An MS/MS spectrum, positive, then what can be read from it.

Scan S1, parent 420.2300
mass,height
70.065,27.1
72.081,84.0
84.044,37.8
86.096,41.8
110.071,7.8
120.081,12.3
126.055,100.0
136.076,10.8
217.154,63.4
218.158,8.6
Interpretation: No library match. No confident formula. Low-mass fragments fit 120.081 C8H10N+, 86.096 C5H12N+, 84.044 C4H6NO+, 72.081 C4H10N+, 70.065 C4H8N+. Possible markers: 86.096 (leucine or isoleucine immonium), 84.044 (glutamate or glutamine fragment), 70.065 (proline immonium). Retention time: 2.3 min.

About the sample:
Organism: Mus musculus
MS platform: Q Exactive
This injection: health: obstructive sleep apnea model; medium: high-fat diet; time: age 14 weeks; method: RPLC positive mode Q Exactive; treatment: intermittent hypoxia and hypercapnia; genotype: Ldlr knockout; material: feces
Title: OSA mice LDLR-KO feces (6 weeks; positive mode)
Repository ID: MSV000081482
